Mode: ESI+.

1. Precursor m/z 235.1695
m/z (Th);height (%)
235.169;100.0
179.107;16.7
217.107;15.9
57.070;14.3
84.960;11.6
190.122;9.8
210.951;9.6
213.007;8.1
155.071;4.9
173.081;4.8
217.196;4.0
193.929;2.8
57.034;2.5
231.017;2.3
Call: Tentatively 3,5-Ditert-butyl-4-hydroxybenzaldehyde, CC(C)(C)c1cc(C=O)cc(C(C)(C)C)c1O (C15H22O2, [M+H]+). tR 1.4 min.

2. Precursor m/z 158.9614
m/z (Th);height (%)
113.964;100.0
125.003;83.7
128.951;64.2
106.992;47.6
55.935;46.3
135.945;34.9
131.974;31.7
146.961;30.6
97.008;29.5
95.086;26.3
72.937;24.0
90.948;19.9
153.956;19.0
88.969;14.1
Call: Reads as inorganic or metal-containing ion. Confidence 0.80. tR 1.4 min.

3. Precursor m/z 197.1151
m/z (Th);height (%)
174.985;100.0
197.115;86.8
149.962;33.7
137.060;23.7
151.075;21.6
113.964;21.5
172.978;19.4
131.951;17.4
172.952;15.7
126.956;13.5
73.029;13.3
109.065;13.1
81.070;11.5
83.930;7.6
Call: Low-mass fragments fit 73.029 C3H5O2+. tR 1.4 min.

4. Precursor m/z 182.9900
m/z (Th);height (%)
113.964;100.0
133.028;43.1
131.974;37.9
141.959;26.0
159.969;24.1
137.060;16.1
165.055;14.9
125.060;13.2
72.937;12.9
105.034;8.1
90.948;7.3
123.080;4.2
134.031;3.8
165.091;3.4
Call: Reads as inorganic or metal-containing ion. This scan alone may not settle the call. Confidence 0.78. tR 1.4 min.

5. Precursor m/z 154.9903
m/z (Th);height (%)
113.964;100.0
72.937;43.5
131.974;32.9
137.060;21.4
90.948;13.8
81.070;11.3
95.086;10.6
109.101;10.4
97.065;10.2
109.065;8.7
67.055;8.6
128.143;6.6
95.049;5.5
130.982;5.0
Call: Likely iron adduct ion: FeC4H7N2O+. Confidence 0.96. tR 1.4 min.

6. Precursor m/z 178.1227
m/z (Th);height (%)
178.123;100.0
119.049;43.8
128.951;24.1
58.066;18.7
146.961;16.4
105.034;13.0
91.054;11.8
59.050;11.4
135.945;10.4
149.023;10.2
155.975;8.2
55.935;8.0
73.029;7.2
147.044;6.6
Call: Tentatively trimethyl(phenacyl)azanium, C[N+](C)(C)CC(=O)c1ccccc1 (C11H16NO, [M]+). tR 1.4 min.

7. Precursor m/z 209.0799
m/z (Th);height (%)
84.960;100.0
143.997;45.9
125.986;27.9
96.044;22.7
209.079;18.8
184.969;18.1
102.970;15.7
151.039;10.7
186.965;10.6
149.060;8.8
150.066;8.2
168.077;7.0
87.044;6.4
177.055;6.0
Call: Ion formula probably C11H13O4+. This spectrum alone may not be enough to confirm it. Much of the strong signal is not assigned to this ion. tR 1.4 min.

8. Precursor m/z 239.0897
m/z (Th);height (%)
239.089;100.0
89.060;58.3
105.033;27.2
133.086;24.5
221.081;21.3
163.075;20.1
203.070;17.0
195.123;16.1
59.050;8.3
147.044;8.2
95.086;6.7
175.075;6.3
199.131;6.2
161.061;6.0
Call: Precursor loses CH2O2 + H2O to 175.075. Ranked ion formulas (unconfirmed): C12H15O5+ (80% of fragment height). Top candidate: [M+H]+ of C12H14O5. Under C12H15O5+: assigned ions: 221.081 C12H13O4+, 203.070 C12H11O3+, 175.075 C11H11O2+, 163.075 C10H11O2+, 161.061 C10H9O2+, 147.044 C9H7O2+, 105.033 C7H5O+, 95.086 C7H11+, 89.060 C4H9O2+, 59.050 C3H7O+. tR 1.5 min.

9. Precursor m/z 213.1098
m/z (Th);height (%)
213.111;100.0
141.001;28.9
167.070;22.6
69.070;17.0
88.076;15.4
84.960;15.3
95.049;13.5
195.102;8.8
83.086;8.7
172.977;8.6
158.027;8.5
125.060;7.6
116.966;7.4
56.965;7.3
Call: Ion formula probably C9H18NaO4+. This spectrum alone may not be enough to confirm it. tR 1.5 min.

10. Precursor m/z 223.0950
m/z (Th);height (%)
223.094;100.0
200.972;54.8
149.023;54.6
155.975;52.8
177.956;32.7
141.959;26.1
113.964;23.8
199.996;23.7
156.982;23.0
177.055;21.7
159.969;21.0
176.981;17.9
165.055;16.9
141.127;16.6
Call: Unknown. tR 1.5 min.

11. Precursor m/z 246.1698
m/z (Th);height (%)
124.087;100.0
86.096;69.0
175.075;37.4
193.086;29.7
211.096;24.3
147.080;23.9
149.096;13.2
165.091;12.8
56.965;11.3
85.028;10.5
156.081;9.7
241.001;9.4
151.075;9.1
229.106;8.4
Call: Ion formula probably C12H24NO4+. tR 1.5 min.

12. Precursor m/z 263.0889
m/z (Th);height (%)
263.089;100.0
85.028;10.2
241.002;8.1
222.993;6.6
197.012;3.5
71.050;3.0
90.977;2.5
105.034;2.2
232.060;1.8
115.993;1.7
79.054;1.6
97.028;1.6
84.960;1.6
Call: Ion formula probably C12H16NaO5+. This ion alone may not settle the call. tR 1.5 min.

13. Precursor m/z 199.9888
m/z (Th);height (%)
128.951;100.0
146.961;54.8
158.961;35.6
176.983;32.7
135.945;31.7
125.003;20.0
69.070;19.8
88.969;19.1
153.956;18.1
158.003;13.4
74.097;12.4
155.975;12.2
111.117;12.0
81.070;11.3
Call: Reads as inorganic or metal-containing ion. Confidence 0.80. tR 1.6 min.

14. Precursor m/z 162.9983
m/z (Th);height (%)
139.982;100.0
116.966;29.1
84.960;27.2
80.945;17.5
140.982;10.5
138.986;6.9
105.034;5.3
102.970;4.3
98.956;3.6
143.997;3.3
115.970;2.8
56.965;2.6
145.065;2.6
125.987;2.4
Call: Reads as inorganic or metal-containing ion. Confidence 0.80. tR 1.6 min.

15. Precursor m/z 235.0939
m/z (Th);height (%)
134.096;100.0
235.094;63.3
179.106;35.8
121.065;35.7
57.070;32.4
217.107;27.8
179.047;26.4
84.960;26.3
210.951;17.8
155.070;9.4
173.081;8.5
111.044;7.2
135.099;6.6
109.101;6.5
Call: Composition C11H16NaO4+; not identified further. This ion alone may not settle the call. tR 1.6 min.

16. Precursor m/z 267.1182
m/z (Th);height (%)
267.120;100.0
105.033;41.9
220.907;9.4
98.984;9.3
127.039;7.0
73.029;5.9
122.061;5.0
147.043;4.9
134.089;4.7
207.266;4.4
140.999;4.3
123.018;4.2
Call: Low-mass fragments fit 122.061 C7H8NO+, 73.029 C3H5O2+. Ranked ion formulas (unconfirmed): C9H19N2O7+ (52% of fragment height). tR 1.6 min.

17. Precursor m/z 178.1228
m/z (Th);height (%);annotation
178.123;100.0;C11H16NO+ precursor
119.049;45.8;C8H7O+ (C3H9N lost)
71.049;22.4;C4H7O+
128.951;21.6;
147.044;18.2;
58.066;17.1;C3H8N+
146.961;16.5;
81.070;12.1;C6H9+ (C5H7NO lost)
135.946;11.6;
105.034;11.6;C7H5O+ (C4H11N lost)
59.050;11.6;C3H7O+
91.054;11.5;C7H7+ (C4H9NO lost)
149.023;10.1;
73.029;8.7;
Call: Tentatively trimethyl(phenacyl)azanium, C[N+](C)(C)CC(=O)c1ccccc1 (C11H16NO, [M]+). Confidence 0.59. tR 1.6 min.
Possible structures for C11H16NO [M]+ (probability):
  trimethyl(phenacyl)azanium, C[N+](C)(C)CC(=O)c1ccccc1 0.59
  other 0.41

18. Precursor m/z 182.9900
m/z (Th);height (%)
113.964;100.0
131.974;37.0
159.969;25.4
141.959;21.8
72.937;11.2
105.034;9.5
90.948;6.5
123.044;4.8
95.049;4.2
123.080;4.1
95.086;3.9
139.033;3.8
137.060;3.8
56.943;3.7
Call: Reads as inorganic or metal-containing ion. Confidence 0.80. tR 1.6 min.

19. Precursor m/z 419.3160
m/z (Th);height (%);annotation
71.086;100.0;C5H11+
149.023;61.5;C8H5O3+
85.101;43.9;C6H13+
57.070;32.6;C4H9+
147.045;5.5;C9H7O2+
190.850;4.8;
90.977;4.3;
222.188;4.1;
146.010;3.0;
Call: C26H43O4+; most likely C26H42O4 as [M+H]+. No structure assigned. Likely class: Benzene and substituted derivatives. Confidence 0.97. tR 1.6 min.
Possible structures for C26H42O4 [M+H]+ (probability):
  Diisononyl phthalate, CC(C)CCCCCCOC(=O)c1ccccc1C(=O)OCCCCCCC(C)C 0.30
  Bis(3,5,5-trimethylhexyl) phthalate, CC(CCOC(=O)c1ccccc1C(=O)OCCC(C)CC(C)(C)C)CC(C)(C)C 0.05
  bis(2,4-dimethylheptyl) benzene-1,2-dicarboxylate, CCCC(C)CC(C)COC(=O)c1ccccc1C(=O)OCC(C)CC(C)CCC 0.03
  other 0.62

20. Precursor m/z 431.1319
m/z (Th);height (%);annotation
431.131;100.0;C20H24NaO9+ precursor
401.120;11.9;C19H22NaO8+ (CH2O lost)
197.061;9.1;C13H9O2+
213.160;6.9;
193.983;6.4;
143.086;6.2;C11H11+
72.081;5.3;
119.903;5.2;
Call: Ion formula probably C20H24NaO9+. This scan alone may not settle the call. Confidence 0.68. tR 1.6 min.

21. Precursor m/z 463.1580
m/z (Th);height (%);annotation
85.029;100.0;C4H5O2+
105.034;76.0;C7H5O+
71.050;66.4;C4H7O+
129.055;55.2;C6H9O3+
249.076;42.6;C13H13O5+
267.086;29.7;
463.157;27.4;C21H28NaO10+ precursor
127.039;25.8;C6H7O3+
91.057;15.5;
147.066;12.3;C6H11O4+
97.029;11.9;C5H5O2+
359.028;10.7;
123.044;9.2;C7H7O2+
107.049;9.1;C7H7O+
Call: C21H28NaO10+; most likely C21H28O10 as [M+Na]+. No structure assigned. This scan alone may not settle the call. Confidence 0.73. tR 1.7 min.
Possible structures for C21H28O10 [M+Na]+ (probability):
  COc1cc(C(O)C(CO)Oc2c(OC)cc(C(O)C(O)CO)cc2OC)ccc1O 0.28
  other 0.72

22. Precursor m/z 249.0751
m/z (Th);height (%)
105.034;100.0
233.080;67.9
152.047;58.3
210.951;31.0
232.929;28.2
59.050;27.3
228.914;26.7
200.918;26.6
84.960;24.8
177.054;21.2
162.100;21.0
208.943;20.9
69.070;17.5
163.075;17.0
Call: Ion formula probably C13H13O5+. tR 1.8 min.

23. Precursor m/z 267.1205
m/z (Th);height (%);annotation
105.034;100.0;C7H5O+
267.121;75.4;C12H20NaO5+ precursor
97.028;22.4;C5H5O2+
85.029;15.1;C4H5O2+
69.034;10.4;C4H5O+
81.034;8.6;C5H5O+
106.037;8.1;
109.029;7.9;C6H5O2+
145.050;7.3;C6H9O4+
243.055;6.6;
123.044;4.2;C7H7O2+
127.039;3.7;
98.984;3.3;
99.044;3.1;
Call: Ion formula probably C12H20NaO5+. This ion alone may not settle the call. Confidence 0.81. tR 1.8 min.

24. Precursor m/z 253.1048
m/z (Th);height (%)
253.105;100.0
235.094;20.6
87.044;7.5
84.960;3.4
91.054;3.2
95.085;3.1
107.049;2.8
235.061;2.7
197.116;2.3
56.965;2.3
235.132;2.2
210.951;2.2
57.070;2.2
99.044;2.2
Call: Precursor loses H2O to 235.094. Ranked ion formulas (unconfirmed): C11H18NaO5+ (73% of fragment height). Top candidate: [M+Na]+ of C11H18O5. Under C11H18NaO5+: fragments: 235.094 C11H16NaO4+, 107.049 C7H7O+, 99.044 C5H7O2+, 95.085 C7H11+, 91.054 C7H7+, 87.044 C4H7O2+, 57.070 C4H9+. tR 1.8 min.

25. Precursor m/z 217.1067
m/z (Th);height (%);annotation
217.106;100.0;C10H17O5+ precursor
155.070;97.1;C8H11O3+ (C2H6O2 lost)
173.081;95.1;C8H13O4+ (C2H4O lost)
111.044;61.3;C6H7O2+
194.944;49.0;
139.075;32.9;C8H11O2+ (C2H6O3 lost)
187.075;30.1;
153.091;24.1;C9H13O2+ (CH2O2 + H2O lost)
101.060;23.7;C5H9O2+
83.049;19.2;C5H7O+
135.080;18.9;C9H11O+ (CH6O4 lost)
89.060;18.4;C4H9O2+
129.070;17.8;
199.096;17.1;C10H15O4+ (H2O lost)
Call: C10H17O5+; most likely C10H16O5 as [M+H]+. No structure assigned. This scan alone may not settle the call. Confidence 0.76. tR 1.9 min.

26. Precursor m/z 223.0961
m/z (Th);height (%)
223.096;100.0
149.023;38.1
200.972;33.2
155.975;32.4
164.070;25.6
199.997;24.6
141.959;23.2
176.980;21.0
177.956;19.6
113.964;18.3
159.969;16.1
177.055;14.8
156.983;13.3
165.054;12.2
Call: C12H15O4+; most likely C12H14O4 as [M+H]+. No structure assigned. Much of the strong signal is not assigned to this ion. tR 1.9 min.

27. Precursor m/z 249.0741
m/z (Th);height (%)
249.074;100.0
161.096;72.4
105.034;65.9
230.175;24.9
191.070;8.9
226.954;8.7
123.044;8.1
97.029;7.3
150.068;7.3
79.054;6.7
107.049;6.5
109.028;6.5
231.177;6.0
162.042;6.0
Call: Low-mass fragments fit 79.054 C6H7+. tR 1.9 min.

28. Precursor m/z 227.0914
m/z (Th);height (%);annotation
155.070;100.0;C8H11O3+ (*c1cc(OC)c(O)c(OC)c1)
181.050;92.9;C9H9O4+ (C2H6O lost)
73.029;42.8;C3H5O2+
140.047;40.4;C7H8O3+•
209.081;31.7;C11H13O4+ (H2O lost)
227.092;27.1;C11H15O5+ precursor
182.053;12.6;
123.044;9.8;C7H7O2+
156.074;9.3;
167.070;5.3;C9H11O3+ (C2H4O2 lost)
210.085;4.8;
163.941;4.3;
55.018;4.3;C3H3O+
181.083;4.1;
Call: Likely COc1cc(C(=O)CCO)cc(OC)c1O (C11H14O5, [M+H]+). Likely class: Organooxygen compounds. Confidence 0.72. tR 1.9 min.
Possible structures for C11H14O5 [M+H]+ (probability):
  COc1cc(C(=O)CCO)cc(OC)c1O 0.72
  other 0.28

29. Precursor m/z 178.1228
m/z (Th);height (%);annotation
178.123;100.0;C11H16NO+ precursor
119.049;51.6;C8H7O+ (C3H9N lost)
161.060;25.8;
137.060;21.5;
128.951;20.7;
58.066;19.6;C3H8N+
133.065;17.1;C9H9O+ (C2H7N lost)
91.054;14.8;C7H7+ (C4H9NO lost)
59.050;14.3;C3H7O+
149.023;14.3;
146.961;12.8;
105.034;12.4;C7H5O+ (C4H11N lost)
147.044;11.2;
73.029;9.2;
Call: C11H16NO+; most likely C11H15NO as [M+H]+. No structure assigned. Confidence 0.84. tR 2.0 min.

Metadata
Acquired on: Q Exactive
Run type: medium control
Material: bedding
Study: ONR RatStudy
Repository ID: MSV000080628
